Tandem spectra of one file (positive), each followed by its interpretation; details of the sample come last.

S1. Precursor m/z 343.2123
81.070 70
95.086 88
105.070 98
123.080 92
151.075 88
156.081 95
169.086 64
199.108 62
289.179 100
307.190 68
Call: C18H31O6+; most likely C18H30O6 as [M+H]+. No structure assigned. Retention time: 207 s.
Assigned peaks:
m/z 81.070 C6H9+
m/z 95.086 C7H11+
m/z 105.070 C8H9+
m/z 123.080 C8H11O+
m/z 151.075 C9H11O2+
m/z 169.086 C9H13O3+
m/z 289.179 C18H25O3+
m/z 307.190 C18H27O4+

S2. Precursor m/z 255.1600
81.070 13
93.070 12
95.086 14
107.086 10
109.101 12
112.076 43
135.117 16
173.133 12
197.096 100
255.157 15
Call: Best ion formula, uncertain: C14H23O4+. Some main peaks are unassigned, so the spectrum may be mixed. Retention time: 204 s.

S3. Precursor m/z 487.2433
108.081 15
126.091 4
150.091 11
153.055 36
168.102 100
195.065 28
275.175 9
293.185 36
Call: By mass alone: 108.081 C7H10N+. Tentative formulas, best first: C26H35N2O7+, score 0.28. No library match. Retention time: 205 s.

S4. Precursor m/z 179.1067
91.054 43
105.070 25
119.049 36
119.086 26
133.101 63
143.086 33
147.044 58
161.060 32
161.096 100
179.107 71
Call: C11H15O2+; most likely C11H14O2 as [M+H]+. No structure assigned. Retention time: 204 s.
Assigned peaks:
m/z 91.054 C7H7+
m/z 105.070 C8H9+
m/z 119.049 C8H7O+
m/z 119.086 C9H11+
m/z 143.086 C11H11+
m/z 161.096 C11H13O+
m/z 179.107 precursor

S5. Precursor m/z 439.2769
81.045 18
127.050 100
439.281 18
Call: By mass alone: 81.045 C4H5N2+. Tentative formulas, best first: C23H39N2O6+, score 0.27. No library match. Retention time: 202 s.

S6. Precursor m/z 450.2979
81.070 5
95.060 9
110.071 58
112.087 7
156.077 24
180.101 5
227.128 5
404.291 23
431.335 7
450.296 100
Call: C24H40N3O5+; most likely C24H39N3O5 as [M+H]+. No structure assigned. Likely class: Carboxylic acids and derivatives. This scan alone may not settle the call. Retention time: 203 s.
Assigned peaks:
m/z 81.070 C6H9+
m/z 95.060 C5H7N2+
m/z 110.071 C5H8N3+
m/z 112.087 C5H10N3+
m/z 156.077 C6H10N3O2+
m/z 180.101 C10H14NO2+
m/z 227.128 C12H19O4+
m/z 404.291 C23H38N3O3+
m/z 450.296 precursor

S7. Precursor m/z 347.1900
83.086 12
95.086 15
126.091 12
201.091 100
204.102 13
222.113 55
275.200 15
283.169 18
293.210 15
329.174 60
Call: By mass alone: 95.086 C7H11+, 83.086 C6H11+. No formula scored well. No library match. Retention time: 206 s.

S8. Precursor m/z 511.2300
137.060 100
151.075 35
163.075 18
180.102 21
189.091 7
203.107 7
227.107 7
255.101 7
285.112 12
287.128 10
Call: Best ion formula, uncertain: C29H35O8+. Retention time: 202 s.
Assigned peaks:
m/z 137.060 C8H9O2+
m/z 151.075 C9H11O2+
m/z 163.075 C10H11O2+
m/z 189.091 C12H13O2+
m/z 203.107 C13H15O2+
m/z 227.107 C15H15O2+
m/z 255.101 C16H15O3+
m/z 285.112 C17H17O4+
m/z 287.128 C17H19O4+

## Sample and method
Sample origin: Homo sapiens
Acquired on: Q Exactive
Sample metadata: clinical group: healthy; material: feces; extract: ethanol-water (9:1); method: C18 positive ESI, Q Exactive
Study: Amerindians UrbanizationGradient
Tags: feces, urine, skin, urban
Accession: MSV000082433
